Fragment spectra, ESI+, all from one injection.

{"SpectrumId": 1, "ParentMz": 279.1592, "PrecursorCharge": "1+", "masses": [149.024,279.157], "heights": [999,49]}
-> Ion C16H23O4+, likely [M+H]+ of C16H22O4; structure open. Likely class: Benzene and substituted derivatives. Estimated probability 0.82. RT 15.5 min.
Peak assignments: 279.157: C16H23O4+ precursor; 149.024: C8H5O3+
Candidates for C16H22O4 [M+H]+, with the chance of each: Dibutyl phthalate, CCCCOC(=O)c1ccccc1C(=O)OCCCC: 0.26; Octyl hydrogen phthalate, CCCCCCCCOC(=O)c1ccccc1C(=O)O: 0.06; Diisobutyl phthalate, CC(C)COC(=O)c1ccccc1C(=O)OCC(C)C: 0.05; none of these: 0.63

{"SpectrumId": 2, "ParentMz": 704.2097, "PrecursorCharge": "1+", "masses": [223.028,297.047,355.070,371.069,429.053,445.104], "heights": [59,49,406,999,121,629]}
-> Likely siloxane background ion. This scan alone may not settle the call. Estimated probability 0.93. RT 15.3 min.

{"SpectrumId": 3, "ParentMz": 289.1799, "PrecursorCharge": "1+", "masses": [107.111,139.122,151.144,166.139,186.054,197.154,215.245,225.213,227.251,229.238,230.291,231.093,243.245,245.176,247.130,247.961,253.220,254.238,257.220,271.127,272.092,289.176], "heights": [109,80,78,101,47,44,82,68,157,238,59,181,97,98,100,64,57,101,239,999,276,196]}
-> Tentative composition C18H25O3+. This scan alone may not settle the call. Much of the strong signal is not assigned to this ion. RT 15.4 min.

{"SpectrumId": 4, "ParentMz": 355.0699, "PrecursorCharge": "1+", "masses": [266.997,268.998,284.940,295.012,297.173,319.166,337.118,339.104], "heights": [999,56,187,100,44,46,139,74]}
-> Likely siloxane background ion. This scan alone may not settle the call. Estimated probability 0.93. RT 15.2 min.

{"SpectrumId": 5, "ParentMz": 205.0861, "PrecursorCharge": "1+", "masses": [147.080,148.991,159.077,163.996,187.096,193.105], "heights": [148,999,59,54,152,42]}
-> Tentative composition C12H13O3+. This scan alone may not settle the call. Much of the strong signal is not assigned to this ion. RT 14.6 min.

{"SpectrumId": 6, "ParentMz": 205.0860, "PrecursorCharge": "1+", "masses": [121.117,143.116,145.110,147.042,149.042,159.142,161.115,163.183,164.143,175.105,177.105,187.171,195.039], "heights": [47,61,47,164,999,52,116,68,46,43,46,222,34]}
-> Ion formula C12H13O3+; adduct and structure open. This scan alone may not settle the call. Much of the strong signal is not assigned to this ion. RT 14.2 min.

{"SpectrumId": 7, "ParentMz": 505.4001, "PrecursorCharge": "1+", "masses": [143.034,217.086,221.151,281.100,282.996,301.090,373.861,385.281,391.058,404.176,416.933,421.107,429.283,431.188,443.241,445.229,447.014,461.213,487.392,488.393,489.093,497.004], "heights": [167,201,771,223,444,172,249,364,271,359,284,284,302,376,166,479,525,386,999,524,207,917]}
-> Tentative composition C30H53N2O4+. Much of the strong signal is not assigned to this ion. RT 15.1 min.

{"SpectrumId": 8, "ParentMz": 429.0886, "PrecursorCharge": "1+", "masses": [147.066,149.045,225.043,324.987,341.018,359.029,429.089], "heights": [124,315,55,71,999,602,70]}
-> Likely siloxane background ion. Estimated probability 0.95. RT 15.2 min.

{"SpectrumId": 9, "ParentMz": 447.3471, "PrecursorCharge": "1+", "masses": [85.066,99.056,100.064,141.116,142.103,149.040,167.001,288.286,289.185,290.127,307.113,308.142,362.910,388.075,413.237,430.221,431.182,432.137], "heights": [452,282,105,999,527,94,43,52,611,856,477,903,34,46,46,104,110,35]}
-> Tentative composition C28H47O4+. Much of the strong signal is not assigned to this ion. RT 14.5 min.

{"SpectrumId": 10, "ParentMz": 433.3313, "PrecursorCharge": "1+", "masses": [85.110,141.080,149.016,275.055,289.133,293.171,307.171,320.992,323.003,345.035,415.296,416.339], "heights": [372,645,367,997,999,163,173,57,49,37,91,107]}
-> Tentative composition C27H45O4+. This scan alone may not settle the call. Much of the strong signal is not assigned to this ion. RT 15.3 min.

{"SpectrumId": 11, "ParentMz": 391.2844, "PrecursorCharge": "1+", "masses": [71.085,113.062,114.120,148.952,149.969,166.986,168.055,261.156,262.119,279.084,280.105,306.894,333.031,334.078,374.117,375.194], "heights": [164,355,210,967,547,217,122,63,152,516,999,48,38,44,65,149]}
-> Tentative composition C24H39O4+. Much of the strong signal is not assigned to this ion. RT 14.9 min.

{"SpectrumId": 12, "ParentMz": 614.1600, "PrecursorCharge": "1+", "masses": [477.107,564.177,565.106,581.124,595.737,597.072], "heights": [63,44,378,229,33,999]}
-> Likely siloxane background ion. This scan alone may not settle the call. Estimated probability 0.93. RT 14.1 min.

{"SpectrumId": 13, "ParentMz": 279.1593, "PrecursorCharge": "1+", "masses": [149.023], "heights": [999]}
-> Ion C16H23O4+, likely [M+H]+ of C16H22O4; structure open. Likely class: Benzene and substituted derivatives. Estimated probability 0.90. RT 14.6 min.
Peak assignments: 149.023: C8H5O3+
Candidates for C16H22O4 [M+H]+, with the chance of each: Diisobutyl phthalate, CC(C)COC(=O)c1ccccc1C(=O)OCC(C)C: 0.17; Octyl hydrogen phthalate, CCCCCCCCOC(=O)c1ccccc1C(=O)O: 0.06; Dibutyl phthalate, CCCCOC(=O)c1ccccc1C(=O)OCCCC: 0.06; none of these: 0.71

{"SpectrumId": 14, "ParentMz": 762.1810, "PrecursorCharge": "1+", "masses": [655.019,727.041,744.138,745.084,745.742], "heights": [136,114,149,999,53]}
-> Likely siloxane background ion. This scan alone may not settle the call. Estimated probability 0.93. RT 14.7 min.

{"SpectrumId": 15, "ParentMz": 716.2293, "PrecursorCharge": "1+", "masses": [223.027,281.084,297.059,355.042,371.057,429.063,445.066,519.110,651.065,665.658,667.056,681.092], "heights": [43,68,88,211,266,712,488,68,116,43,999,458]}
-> Likely siloxane background ion. This scan alone may not settle the call. Estimated probability 0.93. RT 15.2 min.

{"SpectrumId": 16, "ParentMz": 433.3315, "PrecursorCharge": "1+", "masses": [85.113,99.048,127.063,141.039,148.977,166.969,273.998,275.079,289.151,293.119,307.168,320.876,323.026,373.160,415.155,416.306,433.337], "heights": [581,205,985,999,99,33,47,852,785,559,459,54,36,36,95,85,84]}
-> Tentative composition C27H45O4+. This scan alone may not settle the call. Much of the strong signal is not assigned to this ion. RT 14.0 min.

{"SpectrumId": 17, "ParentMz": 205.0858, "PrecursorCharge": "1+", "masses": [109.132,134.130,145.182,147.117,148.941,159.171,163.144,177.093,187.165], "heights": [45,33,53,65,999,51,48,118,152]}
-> Ion formula C12H13O3+; adduct and structure open. This scan alone may not settle the call. Much of the strong signal is not assigned to this ion. RT 15.2 min.

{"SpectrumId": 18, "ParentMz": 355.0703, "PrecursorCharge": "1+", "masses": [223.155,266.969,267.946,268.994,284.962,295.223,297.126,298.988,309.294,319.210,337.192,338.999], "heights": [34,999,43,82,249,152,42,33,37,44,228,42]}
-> Likely siloxane background ion. This scan alone may not settle the call. Estimated probability 0.93. RT 13.9 min.

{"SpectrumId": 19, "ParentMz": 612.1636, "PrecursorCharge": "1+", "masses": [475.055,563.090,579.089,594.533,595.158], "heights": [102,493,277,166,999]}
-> Likely siloxane background ion. This scan alone may not settle the call. Estimated probability 0.93. RT 14.0 min.

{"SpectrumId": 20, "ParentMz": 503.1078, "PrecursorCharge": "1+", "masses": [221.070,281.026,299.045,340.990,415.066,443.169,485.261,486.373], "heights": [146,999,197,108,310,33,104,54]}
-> Likely siloxane background ion. This scan alone may not settle the call. Estimated probability 0.93. RT 13.9 min.

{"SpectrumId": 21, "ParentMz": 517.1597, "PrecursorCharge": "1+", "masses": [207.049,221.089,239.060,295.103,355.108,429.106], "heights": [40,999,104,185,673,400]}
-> Likely siloxane background ion. This scan alone may not settle the call. Estimated probability 0.93. RT 15.5 min.

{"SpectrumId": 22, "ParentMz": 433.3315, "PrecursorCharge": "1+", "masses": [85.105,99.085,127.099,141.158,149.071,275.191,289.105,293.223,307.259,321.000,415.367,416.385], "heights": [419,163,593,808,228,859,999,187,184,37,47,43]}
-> Ion formula C27H45O4+; adduct and structure open. This scan alone may not settle the call. Much of the strong signal is not assigned to this ion. RT 14.7 min.

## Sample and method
MS platform: LTQ Velos ETD
Study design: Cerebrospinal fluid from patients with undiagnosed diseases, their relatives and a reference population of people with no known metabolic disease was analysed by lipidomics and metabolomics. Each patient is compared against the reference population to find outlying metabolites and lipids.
Run type: blank
Method: LC-MS/MS lipidomics, positive mode
Data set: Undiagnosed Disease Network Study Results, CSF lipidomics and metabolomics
